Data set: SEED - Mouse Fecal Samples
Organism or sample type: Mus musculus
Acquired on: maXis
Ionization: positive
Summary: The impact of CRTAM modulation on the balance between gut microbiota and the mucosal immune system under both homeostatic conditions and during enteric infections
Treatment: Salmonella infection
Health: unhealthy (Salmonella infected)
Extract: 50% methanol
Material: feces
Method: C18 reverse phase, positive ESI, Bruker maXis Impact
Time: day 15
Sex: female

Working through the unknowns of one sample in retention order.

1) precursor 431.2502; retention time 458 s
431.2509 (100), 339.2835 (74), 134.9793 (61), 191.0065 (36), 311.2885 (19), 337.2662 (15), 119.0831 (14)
Ion C20H41NaO6P+, likely [M+Na]+ of C20H41O6P; structure open. A better scan would help confirm this.
Chance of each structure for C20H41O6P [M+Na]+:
- 0.10 CCCCCCCCCCCCCCCC1OCC(COP(=O)(O)OC)O1 (in silico)
- 0.90 something else
Peak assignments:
- 431.2509 = precursor
- 339.2835 = C19H40NaO3+ loss of CHO3P
- 337.2662 = C19H38NaO3+ loss of CH3O3P
- 191.0065 = C4H9NaO5P+
- 134.9793 = CH5NaO4P+

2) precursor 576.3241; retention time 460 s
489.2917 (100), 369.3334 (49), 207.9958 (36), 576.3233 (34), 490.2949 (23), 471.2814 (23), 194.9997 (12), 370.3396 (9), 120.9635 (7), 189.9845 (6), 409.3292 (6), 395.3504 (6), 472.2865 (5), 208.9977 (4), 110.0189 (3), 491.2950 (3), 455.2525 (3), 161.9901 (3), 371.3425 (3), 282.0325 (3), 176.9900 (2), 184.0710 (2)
Probably PS O-20:0, C26H52NO9P, as [M+Na]+.
Peak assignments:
- 576.3233 = precursor
- 369.3334 = C23H45O3+
- 207.9958 = C3H8NNaO6P+
- 189.9845 = C3H6NNaO5P+

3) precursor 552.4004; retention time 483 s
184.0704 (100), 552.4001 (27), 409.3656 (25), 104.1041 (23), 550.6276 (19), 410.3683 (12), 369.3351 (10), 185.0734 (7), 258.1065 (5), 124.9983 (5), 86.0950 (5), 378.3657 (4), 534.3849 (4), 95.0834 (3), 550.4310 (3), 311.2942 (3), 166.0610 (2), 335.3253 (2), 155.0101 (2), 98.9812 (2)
Ion C28H59NO7P+, likely [M+H]+ of C28H58NO7P; structure open.
Peak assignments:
- 552.4001 = precursor
- 409.3656 = C26H49O3+
- 378.3657 = C25H48NO+
- 369.3351 = C23H45O3+
- 258.1065 = C8H21NO6P+
- 184.0704 = C5H15NO4P+
- 124.9983 = C2H6O4P+
- 86.0950 = C5H12N+

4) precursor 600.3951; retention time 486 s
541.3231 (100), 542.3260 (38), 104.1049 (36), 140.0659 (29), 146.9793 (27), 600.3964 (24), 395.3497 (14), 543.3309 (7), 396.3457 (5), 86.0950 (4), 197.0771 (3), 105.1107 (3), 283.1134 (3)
A weak lead: LPC 22:1, C30H60NO7P, [M+Na]+.
Peak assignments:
- 600.3964 = precursor
- 541.3231 = C27H51NaO7P+ loss of C3H9N
- 146.9793 = C2H5NaO4P+
- 140.0659 = C5H11NNaO2+
- 104.1049 = C5H14NO+
- 86.0950 = C5H12N+

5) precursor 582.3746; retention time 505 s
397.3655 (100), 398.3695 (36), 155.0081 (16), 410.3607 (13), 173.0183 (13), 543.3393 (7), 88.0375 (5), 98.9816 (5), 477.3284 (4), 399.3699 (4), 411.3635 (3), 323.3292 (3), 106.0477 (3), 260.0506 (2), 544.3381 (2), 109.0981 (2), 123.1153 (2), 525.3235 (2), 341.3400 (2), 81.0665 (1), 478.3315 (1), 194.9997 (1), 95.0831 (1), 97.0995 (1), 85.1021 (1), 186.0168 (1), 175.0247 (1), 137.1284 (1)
A weak lead: LPS 22:0, C28H56NO9P, [M+H]+.
Peak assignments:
- 477.3284 = C25H50O6P+
- 410.3607 = C25H48NO3+
- 397.3655 = C25H49O3+
- 173.0183 = C3H10O6P+
- 155.0081 = C3H8O5P+
- 98.9816 = H4O4P+
- 88.0375 = C3H6NO2+

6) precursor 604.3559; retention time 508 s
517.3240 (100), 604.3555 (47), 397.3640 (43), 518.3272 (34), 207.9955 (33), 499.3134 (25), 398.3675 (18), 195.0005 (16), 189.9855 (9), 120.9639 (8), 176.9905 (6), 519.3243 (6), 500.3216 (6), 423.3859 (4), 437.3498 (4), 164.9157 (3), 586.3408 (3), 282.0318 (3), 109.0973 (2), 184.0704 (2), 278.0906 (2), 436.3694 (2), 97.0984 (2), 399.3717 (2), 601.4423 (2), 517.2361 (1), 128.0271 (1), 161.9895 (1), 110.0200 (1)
Probably LPS 22:0, C28H56NO9P, as [M+Na]+.
Peak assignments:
- 604.3555 = precursor
- 397.3640 = C25H49O3+
- 207.9955 = C3H8NNaO6P+
- 195.0005 = C3H9NaO6P+
- 189.9855 = C3H6NNaO5P+
- 176.9905 = C3H7NaO5P+

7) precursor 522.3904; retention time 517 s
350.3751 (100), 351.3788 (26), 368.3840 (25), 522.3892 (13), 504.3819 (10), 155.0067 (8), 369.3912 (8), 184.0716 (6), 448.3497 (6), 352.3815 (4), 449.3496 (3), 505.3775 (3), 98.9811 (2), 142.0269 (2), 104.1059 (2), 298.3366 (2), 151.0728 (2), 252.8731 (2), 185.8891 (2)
A weak lead: LPE O-22:1, C27H56NO6P, [M+H]+.
Peak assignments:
- 522.3892 = precursor
- 504.3819 = C27H55NO5P+ loss of H2O
- 448.3497 = C24H51NO4P+ loss of C3H6O2
- 368.3840 = C24H50NO+
- 350.3751 = C24H48N+
- 184.0716 = C5H15NO4P+

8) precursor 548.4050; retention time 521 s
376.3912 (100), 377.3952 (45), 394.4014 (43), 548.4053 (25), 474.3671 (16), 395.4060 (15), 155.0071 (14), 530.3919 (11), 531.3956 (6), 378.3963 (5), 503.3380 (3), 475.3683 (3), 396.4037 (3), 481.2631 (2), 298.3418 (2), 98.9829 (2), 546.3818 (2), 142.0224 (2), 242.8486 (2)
Probably LPE O-24:2, C29H58NO6P, as [M+H]+.
Peak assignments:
- 548.4053 = precursor
- 530.3919 = C29H57NO5P+ loss of H2O
- 474.3671 = C26H53NO4P+ loss of C3H6O2
- 394.4014 = C26H52NO+
- 376.3912 = C26H50N+
